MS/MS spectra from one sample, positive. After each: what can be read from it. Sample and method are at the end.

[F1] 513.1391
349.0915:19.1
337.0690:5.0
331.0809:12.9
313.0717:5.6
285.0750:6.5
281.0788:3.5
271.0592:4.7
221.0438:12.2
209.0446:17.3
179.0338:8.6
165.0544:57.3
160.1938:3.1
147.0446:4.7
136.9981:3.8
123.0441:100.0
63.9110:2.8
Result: Ion C26H25O11+, likely [M+H]+ of C26H24O11; structure open. It comes off at 4.2 min.
Peak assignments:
- 123.0441: C7H7O2+
- 147.0446: C9H7O2+
- 165.0544: C9H9O3+
- 179.0338: C9H7O4+
- 209.0446: C10H9O5+
- 221.0438: C11H9O5+
- 271.0592: C15H11O5+
- 285.0750: C16H13O5+
- 331.0809: C17H15O7+
- 349.0915: C17H17O8+

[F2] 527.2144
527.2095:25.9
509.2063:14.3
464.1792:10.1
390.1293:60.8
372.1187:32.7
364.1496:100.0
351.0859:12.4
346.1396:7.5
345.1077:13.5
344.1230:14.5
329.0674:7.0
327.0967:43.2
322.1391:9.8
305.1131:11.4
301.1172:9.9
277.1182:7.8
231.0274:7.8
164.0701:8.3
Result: Ion C26H31N4O8+, likely [M+H]+ of C26H30N4O8; structure open. It comes off at 4.2 min.
Peak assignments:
- 164.0701: C9H10NO2+
- 277.1182: C14H17N2O4+
- 305.1131: C15H17N2O5+
- 322.1391: C15H20N3O5+
- 327.0967: C17H15N2O5+
- 345.1077: C17H17N2O6+
- 346.1396: C17H20N3O5+
- 351.0859: C20H15O6+
- 364.1496: C17H22N3O6+
- 372.1187: C18H18N3O6+
- 390.1293: C18H20N3O7+
- 527.2095: C26H31N4O8+ (precursor)

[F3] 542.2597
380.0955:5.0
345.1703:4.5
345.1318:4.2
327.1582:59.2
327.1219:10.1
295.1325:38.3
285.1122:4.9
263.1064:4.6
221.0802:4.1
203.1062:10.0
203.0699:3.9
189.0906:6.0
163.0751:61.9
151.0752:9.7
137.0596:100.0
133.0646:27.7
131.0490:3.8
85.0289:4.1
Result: Tentatively Secoisolariciresinol monoglucoside, COc1cc(CC(CO)C(COC2OC(CO)C(O)C(O)C2O)Cc2ccc(O)c(OC)c2)ccc1O or a related isomer (C26H36O11, [M+NH4]+). It comes off at 4.2 min.
Peak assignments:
- 85.0289: C4H5O2+
- 133.0646: C9H9O+
- 137.0596: C8H9O2+
- 151.0752: C9H11O2+
- 163.0751: C10H11O2+
- 189.0906: C12H13O2+
- 203.1062: C13H15O2+
- 221.0802: C12H13O4+
- 263.1064: C18H15O2+
- 285.1122: C17H17O4+
- 295.1325: C19H19O3+
- 345.1703: C20H25O5+
Chance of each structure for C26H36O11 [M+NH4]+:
- Secoisolariciresinol monoglucoside, COc1cc(CC(CO)C(COC2OC(CO)C(O)C(O)C2O)Cc2ccc(O)c(OC)c2)ccc1O 41%
- COc1cc(CC(CO)C(CO)Cc2ccc(OC3OC(CO)C(O)C(O)C3O)c(OC)c2)ccc1O 11%
- none of these 48%

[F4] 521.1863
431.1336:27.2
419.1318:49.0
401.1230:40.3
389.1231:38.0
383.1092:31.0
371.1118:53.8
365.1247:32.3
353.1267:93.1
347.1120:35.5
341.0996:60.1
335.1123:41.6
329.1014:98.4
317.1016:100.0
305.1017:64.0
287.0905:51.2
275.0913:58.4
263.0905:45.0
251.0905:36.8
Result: Ion formula C22H33O14+; adduct and structure open. It comes off at 4.3 min.

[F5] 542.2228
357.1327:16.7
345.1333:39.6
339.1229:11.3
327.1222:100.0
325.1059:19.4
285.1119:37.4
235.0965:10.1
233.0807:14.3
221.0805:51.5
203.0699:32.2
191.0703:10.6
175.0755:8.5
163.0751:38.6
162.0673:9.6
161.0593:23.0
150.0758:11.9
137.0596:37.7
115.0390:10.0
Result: Ion C25H36NO12+, likely [M+NH4]+ of C25H32O12; structure open. It comes off at 4.3 min.
Peak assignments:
- 115.0390: C5H7O3+
- 137.0596: C8H9O2+
- 150.0758: C5H12NO4+
- 161.0593: C10H9O2+
- 163.0751: C10H11O2+
- 175.0755: C11H11O2+
- 191.0703: C11H11O3+
- 203.0699: C12H11O3+
- 221.0805: C12H13O4+
- 233.0807: C13H13O4+
- 235.0965: C13H15O4+
- 285.1119: C17H17O4+
- 345.1333: C19H21O6+

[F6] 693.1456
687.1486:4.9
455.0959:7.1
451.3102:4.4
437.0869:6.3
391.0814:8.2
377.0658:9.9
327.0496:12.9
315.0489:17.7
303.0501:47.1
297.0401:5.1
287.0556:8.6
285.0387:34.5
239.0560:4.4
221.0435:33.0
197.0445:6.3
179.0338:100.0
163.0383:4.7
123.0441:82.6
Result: Ion C34H29O16+, likely [M+H]+ of C34H28O16; structure open. It comes off at 4.3 min.
Peak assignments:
- 123.0441: C7H7O2+
- 163.0383: C9H7O3+
- 179.0338: C9H7O4+
- 197.0445: C9H9O5+
- 221.0435: C11H9O5+
- 239.0560: C11H11O6+
- 285.0387: C15H9O6+
- 287.0556: C15H11O6+
- 297.0401: C16H9O6+
- 303.0501: C15H11O7+
- 327.0496: C17H11O7+
- 377.0658: C21H13O7+
- 391.0814: C22H15O7+
- 437.0869: C23H17O9+
- 455.0959: C23H19O10+

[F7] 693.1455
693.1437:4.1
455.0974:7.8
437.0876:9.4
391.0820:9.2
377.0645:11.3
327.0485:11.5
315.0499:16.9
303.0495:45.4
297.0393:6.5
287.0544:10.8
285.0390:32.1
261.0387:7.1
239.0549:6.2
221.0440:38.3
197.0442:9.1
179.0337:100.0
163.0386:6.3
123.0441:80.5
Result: Ion C34H29O16+, likely [M+H]+ of C34H28O16; structure open. It comes off at 4.3 min.
Peak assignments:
- 123.0441: C7H7O2+
- 163.0386: C9H7O3+
- 179.0337: C9H7O4+
- 197.0442: C9H9O5+
- 221.0440: C11H9O5+
- 239.0549: C11H11O6+
- 261.0387: C13H9O6+
- 285.0390: C15H9O6+
- 287.0544: C15H11O6+
- 297.0393: C16H9O6+
- 303.0495: C15H11O7+
- 315.0499: C16H11O7+
- 377.0645: C21H13O7+
- 391.0820: C22H15O7+
- 437.0876: C23H17O9+
- 455.0974: C23H19O10+
- 693.1437: C34H29O16+ (precursor)

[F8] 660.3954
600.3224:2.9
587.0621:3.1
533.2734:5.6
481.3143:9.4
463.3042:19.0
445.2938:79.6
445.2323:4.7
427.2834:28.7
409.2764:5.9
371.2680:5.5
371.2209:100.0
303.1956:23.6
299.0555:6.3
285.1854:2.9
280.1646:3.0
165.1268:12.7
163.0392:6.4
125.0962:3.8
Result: Ion formula C33H58NO12+; adduct and structure open. Much of the strong signal is not assigned to this ion. It comes off at 4.3 min.

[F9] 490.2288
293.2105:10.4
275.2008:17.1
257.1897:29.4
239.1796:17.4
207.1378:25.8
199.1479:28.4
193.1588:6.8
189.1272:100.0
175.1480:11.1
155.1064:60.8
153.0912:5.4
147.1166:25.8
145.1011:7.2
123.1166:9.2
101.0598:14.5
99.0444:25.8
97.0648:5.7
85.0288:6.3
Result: Ion C22H36NO11+, likely [M+NH4]+ of C22H32O11; structure open. This scan alone may not settle the call. It comes off at 4.3 min.
Peak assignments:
- 85.0288: C4H5O2+
- 97.0648: C6H9O+
- 99.0444: C5H7O2+
- 101.0598: C5H9O2+
- 123.1166: C9H15+
- 145.1011: C11H13+
- 147.1166: C11H15+
- 153.0912: C9H13O2+
- 155.1064: C9H15O2+
- 175.1480: C13H19+
- 189.1272: C13H17O+
- 193.1588: C13H21O+
- 199.1479: C15H19+
- 207.1378: C13H19O2+
- 239.1796: C18H23+
- 257.1897: C18H25O+
- 275.2008: C18H27O2+
- 293.2105: C18H29O3+

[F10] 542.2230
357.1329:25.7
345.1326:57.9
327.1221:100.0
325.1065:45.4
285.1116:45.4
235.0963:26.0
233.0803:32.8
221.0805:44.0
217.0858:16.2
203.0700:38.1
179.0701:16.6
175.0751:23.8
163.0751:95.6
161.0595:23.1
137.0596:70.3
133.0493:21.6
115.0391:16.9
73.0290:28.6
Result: Ion C25H36NO12+, likely [M+NH4]+ of C25H32O12; structure open. It comes off at 4.4 min.
Peak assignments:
- 73.0290: C3H5O2+
- 115.0391: C5H7O3+
- 133.0493: C5H9O4+
- 137.0596: C8H9O2+
- 161.0595: C10H9O2+
- 163.0751: C10H11O2+
- 175.0751: C11H11O2+
- 179.0701: C10H11O3+
- 203.0700: C12H11O3+
- 217.0858: C13H13O3+
- 221.0805: C12H13O4+
- 233.0803: C13H13O4+
- 235.0963: C13H15O4+
- 285.1116: C17H17O4+
- 345.1326: C19H21O6+

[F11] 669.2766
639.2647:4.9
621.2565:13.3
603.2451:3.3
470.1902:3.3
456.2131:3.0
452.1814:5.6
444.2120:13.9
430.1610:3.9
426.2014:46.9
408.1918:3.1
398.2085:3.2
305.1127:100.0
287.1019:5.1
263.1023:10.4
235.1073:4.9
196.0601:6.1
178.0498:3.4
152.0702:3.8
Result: Tentative formulas, best first: C33H41N4O11+, score 0.08. It comes off at 4.5 min.

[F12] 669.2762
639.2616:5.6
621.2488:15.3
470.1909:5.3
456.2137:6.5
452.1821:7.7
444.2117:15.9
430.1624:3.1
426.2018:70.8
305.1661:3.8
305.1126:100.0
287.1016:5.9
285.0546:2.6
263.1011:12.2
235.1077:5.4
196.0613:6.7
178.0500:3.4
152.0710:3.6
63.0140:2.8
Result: Best ion formula, uncertain: C32H45O15+. This scan alone may not settle the call. Much of the strong signal is not assigned to this ion. It comes off at 4.5 min.

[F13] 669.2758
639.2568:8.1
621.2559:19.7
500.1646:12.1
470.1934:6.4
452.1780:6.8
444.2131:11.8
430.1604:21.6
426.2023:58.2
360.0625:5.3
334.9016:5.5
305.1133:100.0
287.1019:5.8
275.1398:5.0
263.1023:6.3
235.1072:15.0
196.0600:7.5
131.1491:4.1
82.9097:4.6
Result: Best ion formula, uncertain: C32H45O15+. This scan alone may not settle the call. Much of the strong signal is not assigned to this ion. It comes off at 4.5 min.

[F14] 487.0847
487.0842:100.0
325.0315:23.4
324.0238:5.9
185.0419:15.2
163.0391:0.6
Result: Tentatively Hyperoside, O=c1c(OC2OC(CO)C(O)C(O)C2O)c(-c2ccc(O)c(O)c2)oc2cc(O)cc(O)c12 or a related isomer (C21H20O12, [M+Na]+). It comes off at 4.5 min.
Peak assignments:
- 185.0419: C6H10NaO5+
- 324.0238: C15H9NaO7+•
- 325.0315: C15H10NaO7+
- 487.0842: C21H20NaO12+ (precursor)
Chance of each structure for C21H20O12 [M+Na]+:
- Hyperoside, O=c1c(OC2OC(CO)C(O)C(O)C2O)c(-c2ccc(O)c(O)c2)oc2cc(O)cc(O)c12 65%
- Isoquercitroside, O=c1c(OC2OC(C(O)CO)C(O)C2O)c(-c2ccc(O)c(O)c2)oc2cc(O)cc(O)c12 8%
- none of these 27%

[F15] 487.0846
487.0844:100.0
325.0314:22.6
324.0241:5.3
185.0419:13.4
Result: Tentatively Hyperoside, O=c1c(OC2OC(CO)C(O)C(O)C2O)c(-c2ccc(O)c(O)c2)oc2cc(O)cc(O)c12 or a related isomer (C21H20O12, [M+Na]+). It comes off at 4.6 min.
Peak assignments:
- 185.0419: C6H10NaO5+
- 324.0241: C15H9NaO7+•
- 325.0314: C15H10NaO7+
- 487.0844: C21H20NaO12+ (precursor)
Chance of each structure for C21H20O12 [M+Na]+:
- Hyperoside, O=c1c(OC2OC(CO)C(O)C(O)C2O)c(-c2ccc(O)c(O)c2)oc2cc(O)cc(O)c12 65%
- Isoquercitroside, O=c1c(OC2OC(C(O)CO)C(O)C2O)c(-c2ccc(O)c(O)c2)oc2cc(O)cc(O)c12 8%
- none of these 27%

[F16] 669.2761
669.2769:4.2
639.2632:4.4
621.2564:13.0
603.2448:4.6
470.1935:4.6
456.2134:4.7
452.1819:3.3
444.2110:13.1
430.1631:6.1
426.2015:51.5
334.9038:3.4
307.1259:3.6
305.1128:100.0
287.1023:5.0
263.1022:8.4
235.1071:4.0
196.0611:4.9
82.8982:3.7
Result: Best ion formula, uncertain: C32H45O15+. This scan alone may not settle the call. Much of the strong signal is not assigned to this ion. It comes off at 4.6 min.

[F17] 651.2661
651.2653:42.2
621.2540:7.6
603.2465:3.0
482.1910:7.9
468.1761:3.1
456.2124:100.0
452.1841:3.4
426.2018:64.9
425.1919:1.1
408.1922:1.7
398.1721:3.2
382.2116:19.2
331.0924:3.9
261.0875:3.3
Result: Best ion formula, uncertain: C33H39N4O10+. This scan alone may not settle the call. It comes off at 4.6 min.
Peak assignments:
- 382.2116: C22H28N3O3+
- 426.2018: C23H28N3O5+
- 456.2124: C24H30N3O6+
- 482.1910: C25H28N3O7+
- 621.2540: C32H37N4O9+ (CH2O lost)
- 651.2653: C33H39N4O10+ (precursor)

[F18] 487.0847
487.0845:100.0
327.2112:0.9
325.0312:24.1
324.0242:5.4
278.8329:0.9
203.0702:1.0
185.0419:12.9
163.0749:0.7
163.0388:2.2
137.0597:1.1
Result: Tentatively Hyperoside, O=c1c(OC2OC(CO)C(O)C(O)C2O)c(-c2ccc(O)c(O)c2)oc2cc(O)cc(O)c12 or a related isomer (C21H20O12, [M+Na]+). Class: Flavonoids. It comes off at 4.6 min.
Peak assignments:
- 137.0597: C8H9O2+
- 163.0388: C9H7O3+
- 185.0419: C6H10NaO5+
- 203.0702: C12H11O3+
- 324.0242: C15H9NaO7+•
- 325.0312: C15H10NaO7+
- 487.0845: C21H20NaO12+ (precursor)
Chance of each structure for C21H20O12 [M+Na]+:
- Hyperoside, O=c1c(OC2OC(CO)C(O)C(O)C2O)c(-c2ccc(O)c(O)c2)oc2cc(O)cc(O)c12 64%
- Isoquercitroside, O=c1c(OC2OC(C(O)CO)C(O)C2O)c(-c2ccc(O)c(O)c2)oc2cc(O)cc(O)c12 8%
- none of these 28%

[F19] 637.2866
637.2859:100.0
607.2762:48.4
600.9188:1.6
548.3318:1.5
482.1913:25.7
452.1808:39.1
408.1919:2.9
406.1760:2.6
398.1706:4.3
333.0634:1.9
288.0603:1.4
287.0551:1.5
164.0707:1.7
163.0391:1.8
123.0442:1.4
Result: Best ion formula, uncertain: C33H41N4O9+. Another ion of the same compound would help confirm this. It comes off at 4.6 min.
Peak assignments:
- 398.1706: C21H24N3O5+
- 406.1760: C23H24N3O4+
- 408.1919: C23H26N3O4+
- 452.1808: C24H26N3O6+
- 482.1913: C25H28N3O7+
- 607.2762: C32H39N4O8+ (CH2O lost)
- 637.2859: C33H41N4O9+ (precursor)

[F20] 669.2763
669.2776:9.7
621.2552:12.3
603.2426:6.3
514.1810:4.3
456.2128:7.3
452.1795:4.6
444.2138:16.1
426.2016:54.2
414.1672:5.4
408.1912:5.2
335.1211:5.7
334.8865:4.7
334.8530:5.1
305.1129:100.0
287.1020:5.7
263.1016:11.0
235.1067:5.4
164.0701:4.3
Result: Best ion formula, uncertain: C32H45O15+. This scan alone may not settle the call. Much of the strong signal is not assigned to this ion. It comes off at 4.6 min.

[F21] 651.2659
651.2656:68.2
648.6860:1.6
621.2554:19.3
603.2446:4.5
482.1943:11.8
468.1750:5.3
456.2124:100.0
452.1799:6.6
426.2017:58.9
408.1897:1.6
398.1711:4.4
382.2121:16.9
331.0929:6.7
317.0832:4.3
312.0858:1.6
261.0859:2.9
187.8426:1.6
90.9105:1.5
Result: Best ion formula, uncertain: C33H39N4O10+. This scan alone may not settle the call. It comes off at 4.6 min.
Peak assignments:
- 331.0929: C16H15N2O6+
- 382.2121: C22H28N3O3+
- 398.1711: C21H24N3O5+
- 426.2017: C23H28N3O5+
- 456.2124: C24H30N3O6+
- 603.2446: C32H35N4O8+ (CH4O2 lost)
- 621.2554: C32H37N4O9+ (CH2O lost)
- 651.2656: C33H39N4O10+ (precursor)

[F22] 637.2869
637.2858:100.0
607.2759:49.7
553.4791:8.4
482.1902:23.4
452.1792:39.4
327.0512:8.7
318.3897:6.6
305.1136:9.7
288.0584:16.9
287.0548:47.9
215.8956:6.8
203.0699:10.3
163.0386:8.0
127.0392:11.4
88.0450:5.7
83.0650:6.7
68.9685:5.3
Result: Best ion formula, uncertain: C33H41N4O9+. Another ion of the same compound would help confirm this. It comes off at 4.6 min.
Peak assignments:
- 127.0392: C6H7O3+
- 163.0386: C9H7O3+
- 203.0699: C12H11O3+
- 287.0548: C15H11O6+
- 305.1136: C15H17N2O5+
- 452.1792: C21H28N2O9+•
- 607.2759: C32H39N4O8+ (CH2O lost)
- 637.2858: C33H41N4O9+ (precursor)

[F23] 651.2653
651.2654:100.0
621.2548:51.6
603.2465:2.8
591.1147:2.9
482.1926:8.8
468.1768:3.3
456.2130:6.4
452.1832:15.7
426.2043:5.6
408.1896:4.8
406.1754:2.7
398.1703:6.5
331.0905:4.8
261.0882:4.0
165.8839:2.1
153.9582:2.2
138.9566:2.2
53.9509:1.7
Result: Best ion formula, uncertain: C33H39N4O10+. This scan alone may not settle the call. It comes off at 4.6 min.
Peak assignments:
- 398.1703: C21H24N3O5+
- 406.1754: C23H24N3O4+
- 456.2130: C24H30N3O6+
- 468.1768: C24H26N3O7+
- 482.1926: C25H28N3O7+
- 603.2465: C32H35N4O8+ (CH4O2 lost)
- 621.2548: C32H37N4O9+ (CH2O lost)
- 651.2654: C33H39N4O10+ (precursor)

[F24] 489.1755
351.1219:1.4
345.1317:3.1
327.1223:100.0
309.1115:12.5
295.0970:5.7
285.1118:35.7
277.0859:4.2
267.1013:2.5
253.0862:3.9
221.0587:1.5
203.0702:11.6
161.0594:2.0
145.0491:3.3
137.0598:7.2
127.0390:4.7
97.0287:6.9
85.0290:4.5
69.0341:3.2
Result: Best ion formula, uncertain: C25H29O10+. It comes off at 4.6 min.
Peak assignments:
- 85.0290: C4H5O2+
- 97.0287: C5H5O2+
- 127.0390: C6H7O3+
- 137.0598: C8H9O2+
- 203.0702: C12H11O3+
- 277.0859: C18H13O3+
- 285.1118: C17H17O4+
- 295.0970: C18H15O4+
- 309.1115: C19H17O4+
- 327.1223: C19H19O5+

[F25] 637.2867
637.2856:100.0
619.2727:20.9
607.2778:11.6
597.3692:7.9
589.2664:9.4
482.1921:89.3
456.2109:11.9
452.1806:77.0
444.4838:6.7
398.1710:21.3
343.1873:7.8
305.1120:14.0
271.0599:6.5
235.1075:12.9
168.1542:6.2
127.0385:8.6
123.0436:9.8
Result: Tentative formulas, best first: C33H41N4O9+, score 0.30. By mass alone: 127.0385 C6H7O3+, 123.0436 C7H7O2+. It comes off at 4.6 min.

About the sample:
Organism or sample type: Dryopteris
MS platform: Orbitrap Fusion
Material: leaf
Setting: botanical garden, adult live plants
Title: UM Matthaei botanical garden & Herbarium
